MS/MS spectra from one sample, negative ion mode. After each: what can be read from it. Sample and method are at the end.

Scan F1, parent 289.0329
78.958 42 O3P-
89.023 5 C3H5O3-
92.927 16
94.924 32
96.007 4
96.969 100 H2O4P- loss of C7H12O6
125.871 3
138.979 5 C2H4O5P- loss of C5H10O5
152.883 12
154.882 3
154.928 3
155.043 3
160.840 10
162.839 4
199.001 9
243.061 8
289.032 24 precursor
Identity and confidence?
Likely formula C7H15O10P ([M-H]-, ion C7H14O10P-). Class: Organooxygen compounds. A better scan would help confirm this. The spectrum may be mixed. RT = 51 s CE 40.
Candidates for C7H15O10P [M-H]-, with the chance of each: 30% Sedoheptulose 7-phosphate, O=C(CO)C(O)C(O)C(O)C(O)COP(=O)(O)O; 3% O=P(O)(O)OCC1OC(O)(CO)C(O)C(O)C1O; 67% not listed

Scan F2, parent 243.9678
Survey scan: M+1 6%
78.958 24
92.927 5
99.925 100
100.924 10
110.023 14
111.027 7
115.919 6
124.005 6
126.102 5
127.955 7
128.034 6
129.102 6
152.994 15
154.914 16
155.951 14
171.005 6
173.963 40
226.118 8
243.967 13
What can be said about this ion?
Reads as inorganic or metal-containing ion. RT = 50 s CE 40.

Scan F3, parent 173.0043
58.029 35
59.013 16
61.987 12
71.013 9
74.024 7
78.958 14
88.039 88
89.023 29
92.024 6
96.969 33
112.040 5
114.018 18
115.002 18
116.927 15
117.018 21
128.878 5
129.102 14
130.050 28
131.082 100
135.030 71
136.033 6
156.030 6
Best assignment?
No confident formula. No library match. The spectrum may be mixed. RT = 50 s CE 40.

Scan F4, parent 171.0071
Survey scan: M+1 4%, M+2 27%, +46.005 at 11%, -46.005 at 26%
78.958 19
89.023 7
92.024 12 C4H2N3- loss of CH2ClNO
96.969 38
99.925 7
115.002 2
115.920 4
125.092 2
125.114 2
126.881 3
127.955 3
129.103 4
131.082 7
135.030 100 C5H3N4O- loss of HCl
135.064 2
136.033 3
Best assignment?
Ion formula probably C5H4ClN4O-. Class: Imidazopyrimidines. Another ion of the same compound would help confirm this. RT = 50 s CE 40.

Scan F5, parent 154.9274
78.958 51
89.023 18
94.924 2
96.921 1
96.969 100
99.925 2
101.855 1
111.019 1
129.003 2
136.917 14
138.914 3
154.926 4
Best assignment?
Reads as inorganic or metal-containing ion. RT = 51 s CE 40.

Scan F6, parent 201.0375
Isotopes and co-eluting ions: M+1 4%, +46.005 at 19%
78.958 2
89.023 100 C3H5O3- loss of C3H5NaO3
90.027 4
115.021 2
128.034 8
128.900 1
129.004 5
135.030 9
145.061 1
154.915 4
156.911 2
156.999 4
164.835 2
199.011 2
201.038 7 precursor
What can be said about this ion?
Ion formula probably C6H10NaO6-. Another ion of the same compound would help confirm this. RT = 51 s CE 40.

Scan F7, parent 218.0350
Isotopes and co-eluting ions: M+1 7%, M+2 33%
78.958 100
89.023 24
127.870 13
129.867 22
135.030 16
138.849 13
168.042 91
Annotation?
No confident formula. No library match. RT = 50 s CE 40.

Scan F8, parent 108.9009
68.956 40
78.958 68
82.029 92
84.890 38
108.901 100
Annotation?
Reads as inorganic or metal-containing ion. RT = 50 s CE 40.

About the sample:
Species: Homo sapiens
Mass spectrometer: Thermo Q Exactive HF-X Orbitrap
Sample: material: gastric cancer cells; strain: SNU-668 Erastin-resistant; genotype: ESRP1 knockdown (shRNA); method: negative ion mode; sample source: siESRP1_5; treatment: Knockout
Title: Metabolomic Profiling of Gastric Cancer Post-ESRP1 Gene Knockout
